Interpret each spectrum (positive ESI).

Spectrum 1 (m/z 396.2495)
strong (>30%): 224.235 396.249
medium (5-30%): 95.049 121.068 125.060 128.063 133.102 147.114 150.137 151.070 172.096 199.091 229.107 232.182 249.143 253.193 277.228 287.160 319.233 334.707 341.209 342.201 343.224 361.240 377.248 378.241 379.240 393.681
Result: Ranked ion formulas (unconfirmed): C18H39NO6P+ (68% of fragment height). If right, neutral C18H38NO6P, [M+H]+. Assuming C18H39NO6P+: fragment formulas: 378.241 C18H37NO5P+, 343.224 C15H36O6P+, 342.201 C14H33NO6P+, 287.160 C11H28O6P+, 224.235 C15H30N+, 172.096 C8H14NO3+, 147.114 C11H15+, 133.102 C10H13+, 125.060 C7H9O2+, 95.049 C6H7O+. Precursor loses H2O to 378.241. RT = 6.4 min

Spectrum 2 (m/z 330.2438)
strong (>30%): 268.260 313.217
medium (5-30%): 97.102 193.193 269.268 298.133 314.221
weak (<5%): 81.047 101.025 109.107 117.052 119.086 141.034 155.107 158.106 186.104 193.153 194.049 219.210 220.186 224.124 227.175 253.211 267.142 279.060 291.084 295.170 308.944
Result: Ranked ion formulas (unconfirmed): C18H36NO2S+ (54% of fragment height). Precursor loses NH3 to 313.217. By mass alone: 97.102 C7H13+. RT = 6.6 min

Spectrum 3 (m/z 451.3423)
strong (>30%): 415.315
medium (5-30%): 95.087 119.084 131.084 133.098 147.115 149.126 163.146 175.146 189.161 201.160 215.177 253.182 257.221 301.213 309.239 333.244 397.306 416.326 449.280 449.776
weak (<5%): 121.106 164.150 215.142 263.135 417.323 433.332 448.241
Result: Ion formula probably C27H47O5+. Confidence 0.79. RT = 6.7 min.
Annotated peaks: 95.087 = C7H11+ | 119.084 = C9H11+ | 131.084 = C10H11+ | 147.115 = C11H15+ | 163.146 = C12H19+ | 175.146 = C13H19+ | 189.161 = C14H21+ | 215.142 = C15H19O+ | 215.177 = C16H23+ | 309.239 = C19H33O3+ | 333.244 = C21H33O3+ | 397.306 = C27H41O2+ (3 H2O lost) | 415.315 = C27H43O3+ (2 H2O lost) | 433.332 = C27H45O4+ (H2O lost)

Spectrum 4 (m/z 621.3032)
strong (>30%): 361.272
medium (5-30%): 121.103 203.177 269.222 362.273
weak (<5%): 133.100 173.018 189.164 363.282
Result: Likely the lipid LPI 20:4 (C29H49O12P, [M+H]+). Confidence 0.82. RT = 7.1 min.
Annotated peaks: 133.100 = C10H13+ | 189.164 = C14H21+ | 203.177 = C15H23+ | 361.272 = C23H37O3+

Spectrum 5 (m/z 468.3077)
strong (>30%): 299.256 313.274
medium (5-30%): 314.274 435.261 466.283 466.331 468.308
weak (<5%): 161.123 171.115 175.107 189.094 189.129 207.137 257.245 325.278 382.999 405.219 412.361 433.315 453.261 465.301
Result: Ion formula probably C22H47NO7P+. Likely class: Glycerophospholipids. A better scan would help confirm this. Confidence 0.90. RT = 7.5 min.
Annotated peaks: 171.115 = C13H15+ | 207.137 = C13H19O2+ | 299.256 = C18H35O3+ | 313.274 = C19H37O3+ | 468.308 = C22H47NO7P+ precursor

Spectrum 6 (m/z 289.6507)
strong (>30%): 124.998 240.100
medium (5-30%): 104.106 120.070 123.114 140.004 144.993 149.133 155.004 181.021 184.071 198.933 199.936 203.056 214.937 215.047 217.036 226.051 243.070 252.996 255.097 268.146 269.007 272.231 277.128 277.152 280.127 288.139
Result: No confident match or formula. RT = 7.7 min

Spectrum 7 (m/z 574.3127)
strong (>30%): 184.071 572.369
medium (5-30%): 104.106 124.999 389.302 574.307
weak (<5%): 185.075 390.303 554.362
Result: Composition C28H49NO9P+; not identified further. RT = 7.9 min

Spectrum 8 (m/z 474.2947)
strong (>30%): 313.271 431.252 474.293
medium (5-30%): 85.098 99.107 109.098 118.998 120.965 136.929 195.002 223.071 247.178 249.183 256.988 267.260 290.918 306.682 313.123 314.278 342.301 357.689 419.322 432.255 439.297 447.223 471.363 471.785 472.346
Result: Ion formula probably C22H46NNaO6P+. Confidence 0.57. RT = 8.2 min.
Annotated peaks: 313.271 = C19H37O3+ | 342.301 = C20H40NO3+ | 431.252 = C20H41NaO6P+ (C2H5N lost) | 474.293 = C22H46NNaO6P+ precursor

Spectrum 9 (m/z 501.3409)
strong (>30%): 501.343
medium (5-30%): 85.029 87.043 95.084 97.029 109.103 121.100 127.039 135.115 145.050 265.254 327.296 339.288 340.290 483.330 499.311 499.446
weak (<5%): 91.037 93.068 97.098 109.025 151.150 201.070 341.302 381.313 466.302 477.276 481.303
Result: Ion formula probably C27H49O8+. A better scan would help confirm this. Confidence 0.74. RT = 8.3 min.
Annotated peaks: 85.029 = C4H5O2+ | 87.043 = C4H7O2+ | 91.037 = C3H7O3+ | 93.068 = C7H9+ | 95.084 = C7H11+ | 97.029 = C5H5O2+ | 121.100 = C9H13+ | 127.039 = C6H7O3+ | 135.115 = C10H15+ | 145.050 = C6H9O4+ | 201.070 = C16H9+ | 265.254 = C18H33O+ | 339.288 = C21H39O3+ | 341.302 = C21H41O3+ | 483.330 = C27H47O7+ (H2O lost) | 501.343 = C27H49O8+ precursor

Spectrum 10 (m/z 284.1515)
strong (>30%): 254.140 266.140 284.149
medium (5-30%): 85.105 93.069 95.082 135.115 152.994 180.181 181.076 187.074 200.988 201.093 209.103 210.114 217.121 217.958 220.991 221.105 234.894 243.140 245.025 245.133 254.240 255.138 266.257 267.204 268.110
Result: Ranked ion formulas (unconfirmed): C14H23ClN3O+ (45% of fragment height). Precursor loses H2O to 266.140, CH2O to 254.140. RT = 8.8 min

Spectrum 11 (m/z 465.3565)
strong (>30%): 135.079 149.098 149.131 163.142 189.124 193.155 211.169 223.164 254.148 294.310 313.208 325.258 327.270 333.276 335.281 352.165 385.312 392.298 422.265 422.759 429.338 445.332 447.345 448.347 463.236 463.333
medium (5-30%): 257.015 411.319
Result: Ion formula probably C28H49O5+. Much of the strong signal is not assigned to this ion. RT = 9.0 min

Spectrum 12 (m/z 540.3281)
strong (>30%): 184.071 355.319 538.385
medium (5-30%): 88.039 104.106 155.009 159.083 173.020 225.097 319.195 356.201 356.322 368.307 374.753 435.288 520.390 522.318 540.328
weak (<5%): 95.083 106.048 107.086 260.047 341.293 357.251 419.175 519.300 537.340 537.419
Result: A weak lead: LPS 19:0, C25H50NO9P, [M+H]+. Confidence 0.63. RT = 9.0 min.
Annotated peaks: 88.039 = C3H6NO2+ | 104.106 = C5H14NO+ | 106.048 = C3H8NO3+ | 155.009 = C3H8O5P+ | 173.020 = C3H10O6P+ | 184.071 = C5H15NO4P+ | 355.319 = C22H43O3+ | 357.251 = C20H38O3P+ | 522.318 = C25H49NO8P+ (H2O lost) | 540.328 = C25H51NO9P+ precursor

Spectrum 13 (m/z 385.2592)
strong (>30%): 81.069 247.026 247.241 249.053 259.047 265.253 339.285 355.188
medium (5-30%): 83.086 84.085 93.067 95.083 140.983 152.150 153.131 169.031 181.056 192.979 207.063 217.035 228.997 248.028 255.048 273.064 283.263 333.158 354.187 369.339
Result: By mass alone: 83.086 C6H11+. RT = 9.9 min

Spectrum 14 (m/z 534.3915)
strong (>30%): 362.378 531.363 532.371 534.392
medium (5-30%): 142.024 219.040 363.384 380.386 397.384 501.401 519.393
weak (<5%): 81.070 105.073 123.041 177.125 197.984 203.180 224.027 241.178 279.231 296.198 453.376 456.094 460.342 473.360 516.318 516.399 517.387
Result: Ranked ion formulas (unconfirmed): C28H57NO6P+ (82% of fragment height). By mass alone: 81.070 C6H9+. RT = 10.2 min

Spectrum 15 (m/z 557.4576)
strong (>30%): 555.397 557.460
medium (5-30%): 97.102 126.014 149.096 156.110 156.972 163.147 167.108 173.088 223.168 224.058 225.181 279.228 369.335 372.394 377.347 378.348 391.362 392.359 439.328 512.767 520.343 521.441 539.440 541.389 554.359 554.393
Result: By mass alone: 97.102 C7H13+. RT = 10.9 min

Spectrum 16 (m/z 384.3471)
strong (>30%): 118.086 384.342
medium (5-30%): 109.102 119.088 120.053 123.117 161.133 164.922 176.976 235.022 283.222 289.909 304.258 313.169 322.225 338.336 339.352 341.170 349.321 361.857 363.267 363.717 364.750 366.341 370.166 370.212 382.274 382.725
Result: [M+H]+ of C23H45NO3; a weak lead is N-Stearoyl valine, CCCCCCCCCCCCCCCCCC(=O)NC(C(=O)O)C(C)C or something close to it. Confidence 0.58. RT = 10.9 min.
Chance of each structure for C23H45NO3 [M+H]+: 0.34 N-Stearoyl valine, CCCCCCCCCCCCCCCCCC(=O)NC(C(=O)O)C(C)C | 0.08 2-(octadecanoylamino)pentanoic acid, CCCCCCCCCCCCCCCCCC(=O)NC(CCC)C(=O)O | 0.58 not listed
Annotated peaks: 109.102 = C8H13+ | 118.086 = C5H12NO2+ | 123.117 = C9H15+ | 161.133 = C12H17+ | 384.342 = C23H46NO3+ precursor

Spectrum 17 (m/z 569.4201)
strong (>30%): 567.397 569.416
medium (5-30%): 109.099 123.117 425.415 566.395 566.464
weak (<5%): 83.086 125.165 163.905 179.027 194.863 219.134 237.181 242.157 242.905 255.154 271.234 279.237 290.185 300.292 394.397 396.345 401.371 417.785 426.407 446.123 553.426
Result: By mass alone: 123.117 C9H15+, 83.086 C6H11+. RT = 11.3 min

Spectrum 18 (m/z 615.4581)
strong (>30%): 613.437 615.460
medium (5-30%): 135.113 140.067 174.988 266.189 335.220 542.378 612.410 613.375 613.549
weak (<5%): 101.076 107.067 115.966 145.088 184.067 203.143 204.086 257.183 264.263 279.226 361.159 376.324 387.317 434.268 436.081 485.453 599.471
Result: Ion formula probably C36H64NaO6+. A better scan would help confirm this. RT = 11.3 min

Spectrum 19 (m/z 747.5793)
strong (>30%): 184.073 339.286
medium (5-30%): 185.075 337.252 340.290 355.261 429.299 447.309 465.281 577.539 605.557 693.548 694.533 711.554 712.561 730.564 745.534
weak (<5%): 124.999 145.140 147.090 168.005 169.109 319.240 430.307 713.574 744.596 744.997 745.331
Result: Precursor loses 2 H2O to 711.554, 3 H2O to 693.548. RT = 11.5 min

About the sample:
Organism: Mus musculus
Acquired on: maXis
Preparation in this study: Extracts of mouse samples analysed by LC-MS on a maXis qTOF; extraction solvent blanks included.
Model: MUP-uPA
Genotype: wild type
Data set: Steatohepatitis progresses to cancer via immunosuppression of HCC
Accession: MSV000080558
